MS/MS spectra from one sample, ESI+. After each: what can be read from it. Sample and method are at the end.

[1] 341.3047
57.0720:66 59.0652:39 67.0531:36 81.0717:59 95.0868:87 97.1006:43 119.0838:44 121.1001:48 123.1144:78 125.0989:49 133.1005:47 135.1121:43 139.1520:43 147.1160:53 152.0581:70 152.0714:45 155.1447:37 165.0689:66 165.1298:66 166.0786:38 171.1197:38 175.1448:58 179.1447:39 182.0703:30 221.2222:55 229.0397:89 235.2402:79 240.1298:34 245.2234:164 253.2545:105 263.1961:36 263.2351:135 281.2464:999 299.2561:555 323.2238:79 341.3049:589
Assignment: Mass differences fit C3H6 to 299.2561. Ranked ion formulas (unconfirmed): C21H41O3+ 0.61. Under C21H41O3+: fragment formulas: 299.2561 C18H35O3+, 281.2464 C18H33O2+, 263.2351 C18H31O+, 235.2402 C17H31+, 147.1160 C11H15+, 133.1005 C10H13+, 121.1001 C9H13+, 97.1006 C7H13+. tR 1.0 min.

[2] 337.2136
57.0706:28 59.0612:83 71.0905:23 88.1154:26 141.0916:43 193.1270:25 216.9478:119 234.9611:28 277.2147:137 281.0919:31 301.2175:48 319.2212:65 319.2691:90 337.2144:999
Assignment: Small ions: 141.0916 C8H13O2+, 59.0612 C2H7N2+, 57.0706 C4H9+. tR 1.0 min.

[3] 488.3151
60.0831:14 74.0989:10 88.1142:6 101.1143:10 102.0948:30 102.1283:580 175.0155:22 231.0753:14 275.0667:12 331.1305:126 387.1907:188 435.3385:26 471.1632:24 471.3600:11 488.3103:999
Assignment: Small ions: 102.1283 C6H16N+. Ranked ion formulas (unconfirmed): C25H47NO6P+ 0.45. tR 0.7 min.

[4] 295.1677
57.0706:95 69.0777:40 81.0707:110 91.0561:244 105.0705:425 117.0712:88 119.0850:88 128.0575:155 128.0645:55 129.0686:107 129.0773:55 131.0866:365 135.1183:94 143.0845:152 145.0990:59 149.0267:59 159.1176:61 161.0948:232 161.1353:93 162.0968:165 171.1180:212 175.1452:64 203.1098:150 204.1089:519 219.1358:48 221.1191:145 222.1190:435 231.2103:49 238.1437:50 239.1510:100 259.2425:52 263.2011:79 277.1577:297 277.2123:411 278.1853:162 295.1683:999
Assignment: Small ions: 143.0845 C11H11+, 119.0850 C9H11+, 105.0705 C8H9+, 81.0707 C6H9+, 57.0706 C4H9+. tR 1.0 min.

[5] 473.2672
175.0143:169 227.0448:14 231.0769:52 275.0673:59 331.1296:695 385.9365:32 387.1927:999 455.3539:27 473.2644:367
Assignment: Ranked ion formulas (unconfirmed): C24H42O7P+ 0.38. tR 1.0 min.

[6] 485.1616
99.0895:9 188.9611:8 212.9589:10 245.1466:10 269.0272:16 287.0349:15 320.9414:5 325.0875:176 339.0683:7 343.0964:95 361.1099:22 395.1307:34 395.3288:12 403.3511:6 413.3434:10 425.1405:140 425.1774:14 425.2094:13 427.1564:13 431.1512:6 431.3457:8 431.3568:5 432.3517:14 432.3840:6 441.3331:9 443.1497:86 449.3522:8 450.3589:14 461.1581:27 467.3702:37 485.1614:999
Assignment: Mass differences fit C2H2O to 443.1497, C2H4O2 to 425.1405. tR 0.8 min.

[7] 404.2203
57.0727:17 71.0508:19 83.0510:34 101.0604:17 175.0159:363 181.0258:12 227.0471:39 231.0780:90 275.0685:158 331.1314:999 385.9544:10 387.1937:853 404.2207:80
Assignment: Likely metal adduct ion. tR 0.7 min.

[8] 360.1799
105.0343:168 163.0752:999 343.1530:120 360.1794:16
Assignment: [M+NH4]+ of C20H22O5; a weak lead is Di(propylene glycol) dibenzoate, CC(COCC(C)OC(=O)c1ccccc1)OC(=O)c1ccccc1 or something close to it. tR 1.0 min.
Chance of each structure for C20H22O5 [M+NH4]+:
Di(propylene glycol) dibenzoate, CC(COCC(C)OC(=O)c1ccccc1)OC(=O)c1ccccc1 29%
2-(2-benzoyloxypropoxy)propyl benzoate, CC(COC(=O)c1ccccc1)OCC(C)OC(=O)c1ccccc1 10%
2-(1-benzoyloxypropan-2-yloxy)propyl benzoate, CC(COC(=O)c1ccccc1)OC(C)COC(=O)c1ccccc1 8%
3-(3-benzoyloxypropoxy)propyl benzoate, O=C(OCCCOCCCOC(=O)c1ccccc1)c1ccccc1 7%
something else 46%
Peak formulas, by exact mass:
105.0343: C7H5O+
163.0752: C10H11O2+
343.1530: C20H23O5+ (NH3 lost)
360.1794: C20H26NO5+ (precursor)

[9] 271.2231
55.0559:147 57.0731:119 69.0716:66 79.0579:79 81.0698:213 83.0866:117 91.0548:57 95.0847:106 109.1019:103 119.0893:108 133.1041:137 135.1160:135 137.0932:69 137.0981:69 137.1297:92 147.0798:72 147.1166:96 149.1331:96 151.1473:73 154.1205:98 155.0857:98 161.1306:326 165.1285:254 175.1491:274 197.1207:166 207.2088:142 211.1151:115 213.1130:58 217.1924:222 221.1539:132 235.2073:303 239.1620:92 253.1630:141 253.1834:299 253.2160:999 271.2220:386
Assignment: No confident match or formula. tR 0.7 min.

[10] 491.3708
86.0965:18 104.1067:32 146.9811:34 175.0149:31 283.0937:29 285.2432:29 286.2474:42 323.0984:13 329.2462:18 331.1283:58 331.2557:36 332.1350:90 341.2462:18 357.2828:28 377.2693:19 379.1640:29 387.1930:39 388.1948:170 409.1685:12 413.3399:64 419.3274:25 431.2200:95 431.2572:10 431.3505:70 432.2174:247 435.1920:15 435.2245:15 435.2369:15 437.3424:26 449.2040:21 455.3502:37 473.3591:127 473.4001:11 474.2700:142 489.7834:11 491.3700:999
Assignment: Mass differences fit H2O to 473.3591, 2 H2O to 455.3502. Small ions: 104.1067 C5H14NO+, 86.0965 C5H12N+. tR 1.0 min.

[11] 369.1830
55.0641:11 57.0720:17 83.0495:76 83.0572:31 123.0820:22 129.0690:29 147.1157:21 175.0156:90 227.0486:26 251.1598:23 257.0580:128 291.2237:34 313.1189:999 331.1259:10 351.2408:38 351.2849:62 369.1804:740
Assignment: Mass differences fit C4H8 to 313.1189. Small ions: 83.0495 C5H7O+. tR 0.8 min.

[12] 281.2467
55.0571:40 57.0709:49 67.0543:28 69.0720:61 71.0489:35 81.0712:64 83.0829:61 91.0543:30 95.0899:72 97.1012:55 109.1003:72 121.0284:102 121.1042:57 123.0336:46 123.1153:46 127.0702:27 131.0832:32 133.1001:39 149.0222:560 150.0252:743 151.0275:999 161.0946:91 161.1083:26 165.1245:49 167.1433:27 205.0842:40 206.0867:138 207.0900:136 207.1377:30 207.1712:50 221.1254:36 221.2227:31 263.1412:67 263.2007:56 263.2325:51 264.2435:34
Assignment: Small ions: 109.1003 C8H13+, 97.1012 C7H13+. tR 1.0 min.

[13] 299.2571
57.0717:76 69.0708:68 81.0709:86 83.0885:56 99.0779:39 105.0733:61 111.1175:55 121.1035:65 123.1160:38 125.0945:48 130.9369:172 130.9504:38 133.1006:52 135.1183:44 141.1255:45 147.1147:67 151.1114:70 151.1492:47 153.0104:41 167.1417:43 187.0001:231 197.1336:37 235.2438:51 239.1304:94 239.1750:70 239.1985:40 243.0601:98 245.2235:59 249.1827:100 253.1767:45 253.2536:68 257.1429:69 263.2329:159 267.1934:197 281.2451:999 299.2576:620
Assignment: The ion is C18H35O3+. This scan alone may not settle the call. tR 1.0 min.
Peak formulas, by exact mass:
69.0708: C5H9+
111.1175: C8H15+
133.1006: C10H13+
151.1114: C10H15O+
167.1417: C11H19O+
239.1985: C15H27O2+ (C3H8O lost)
253.2536: C17H33O+ (CH2O2 lost)
281.2451: C18H33O2+ (H2O lost)
299.2576: C18H35O3+ (precursor)

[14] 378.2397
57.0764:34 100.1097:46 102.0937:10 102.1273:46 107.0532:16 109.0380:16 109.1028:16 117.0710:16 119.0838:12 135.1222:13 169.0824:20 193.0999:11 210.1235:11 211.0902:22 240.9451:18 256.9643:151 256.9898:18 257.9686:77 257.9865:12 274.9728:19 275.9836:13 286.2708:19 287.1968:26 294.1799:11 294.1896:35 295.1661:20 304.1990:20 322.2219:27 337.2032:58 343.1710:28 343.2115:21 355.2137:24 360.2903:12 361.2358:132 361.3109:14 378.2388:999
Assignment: Small ions: 102.1273 C6H16N+. tR 0.9 min.

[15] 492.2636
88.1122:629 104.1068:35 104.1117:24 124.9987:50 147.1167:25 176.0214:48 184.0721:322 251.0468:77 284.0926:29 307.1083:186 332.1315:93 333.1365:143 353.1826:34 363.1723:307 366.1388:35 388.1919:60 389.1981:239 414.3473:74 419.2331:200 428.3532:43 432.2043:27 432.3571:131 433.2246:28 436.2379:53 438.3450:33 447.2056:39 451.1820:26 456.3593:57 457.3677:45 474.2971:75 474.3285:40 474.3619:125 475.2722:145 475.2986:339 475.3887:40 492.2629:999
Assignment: Small ions: 104.1068 C5H14NO+, 88.1122 C5H14N+. tR 0.9 min.

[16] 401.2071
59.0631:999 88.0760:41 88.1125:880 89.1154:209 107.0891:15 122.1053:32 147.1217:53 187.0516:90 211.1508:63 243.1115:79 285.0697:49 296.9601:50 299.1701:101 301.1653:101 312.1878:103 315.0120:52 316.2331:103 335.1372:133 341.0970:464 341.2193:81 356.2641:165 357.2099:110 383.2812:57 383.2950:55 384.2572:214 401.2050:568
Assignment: The ion is C22H29N2O5+. This ion alone may not settle the call. tR 1.0 min.

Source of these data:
Run type: pooled QC
Method: QTOF positive mode
Title: Metabolomics Workbench ST000685 - GNPS - Lipidomics analysis for human liver cell lines
